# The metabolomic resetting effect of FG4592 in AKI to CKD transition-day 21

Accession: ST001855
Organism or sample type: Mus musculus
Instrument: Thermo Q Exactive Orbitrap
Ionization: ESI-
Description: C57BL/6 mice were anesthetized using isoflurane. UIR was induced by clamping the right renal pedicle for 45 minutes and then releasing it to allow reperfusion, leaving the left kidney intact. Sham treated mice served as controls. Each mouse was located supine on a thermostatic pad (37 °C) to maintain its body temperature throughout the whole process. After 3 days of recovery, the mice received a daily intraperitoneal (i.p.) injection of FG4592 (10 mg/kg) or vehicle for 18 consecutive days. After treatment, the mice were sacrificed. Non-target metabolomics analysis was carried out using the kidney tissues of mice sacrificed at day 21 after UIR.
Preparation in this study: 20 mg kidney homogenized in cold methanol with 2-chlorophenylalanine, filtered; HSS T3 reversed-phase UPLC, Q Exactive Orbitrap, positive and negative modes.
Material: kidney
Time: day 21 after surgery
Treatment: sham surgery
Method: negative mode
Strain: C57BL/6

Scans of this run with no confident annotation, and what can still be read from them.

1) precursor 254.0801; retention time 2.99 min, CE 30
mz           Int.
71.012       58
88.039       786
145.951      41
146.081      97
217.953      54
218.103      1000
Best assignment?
Tentatively pantothenic acid, CC(C)(CO)C(O)C(=O)NCCC(=O)O (C9H17NO5, [M+Cl]-). Class: Organooxygen compounds.
Candidates for C9H17NO5 [M+Cl]-, with the chance of each: pantothenic acid, CC(C)(CO)C(O)C(=O)NCCC(=O)O 64%; other 36%
Peaks: m/z 218.103 C9H16NO5- (loss of HCl); m/z 146.081 C6H12NO3-; m/z 88.039 C3H6NO2-; m/z 71.012 C3H3O2-

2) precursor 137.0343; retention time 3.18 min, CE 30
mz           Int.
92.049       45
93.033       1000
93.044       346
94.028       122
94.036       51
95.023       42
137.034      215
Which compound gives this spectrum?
Best ion formula, uncertain: C6H5N2O2-. The spectrum may be mixed.

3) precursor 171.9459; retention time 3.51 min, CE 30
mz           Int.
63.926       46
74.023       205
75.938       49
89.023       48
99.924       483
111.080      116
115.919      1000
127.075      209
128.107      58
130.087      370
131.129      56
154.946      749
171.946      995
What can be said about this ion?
Formula: undetermined. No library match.

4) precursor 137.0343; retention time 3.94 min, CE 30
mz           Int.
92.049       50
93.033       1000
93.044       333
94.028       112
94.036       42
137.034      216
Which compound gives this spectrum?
Best ion formula, uncertain: C6H5N2O2-. The spectrum may be mixed.

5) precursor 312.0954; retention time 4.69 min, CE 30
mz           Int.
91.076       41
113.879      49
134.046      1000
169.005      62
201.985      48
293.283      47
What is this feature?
Best ion formula, uncertain: C11H14N5O6-.

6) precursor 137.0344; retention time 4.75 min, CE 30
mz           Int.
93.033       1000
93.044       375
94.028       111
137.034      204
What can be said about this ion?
Best ion formula, uncertain: C6H5N2O2-. The spectrum may be mixed.

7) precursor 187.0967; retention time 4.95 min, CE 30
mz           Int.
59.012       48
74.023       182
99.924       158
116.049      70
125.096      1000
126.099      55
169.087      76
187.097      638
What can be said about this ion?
Tentatively Azelaic acid, O=C(O)CCCCCCCC(=O)O (C9H16O4, [M-H]-). Class: Fatty Acyls.
Candidates for C9H16O4 [M-H]-, with the chance of each: Azelaic acid, O=C(O)CCCCCCCC(=O)O 53%; 3-ethylheptanedioic acid, CCC(CCCC(=O)O)CC(=O)O 6%; 3,4-dimethylheptanedioic acid, CC(CCC(=O)O)C(C)CC(=O)O 5%; other 36%
Peaks: m/z 187.097 C9H15O4- precursor; m/z 169.087 C9H13O3- (loss of H2O); m/z 125.096 C8H13O- (loss of CH2O3); m/z 59.012 C2H3O2-

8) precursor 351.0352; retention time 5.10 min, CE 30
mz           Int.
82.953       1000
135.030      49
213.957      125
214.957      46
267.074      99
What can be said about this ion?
Reads as inorganic or metal-containing ion.
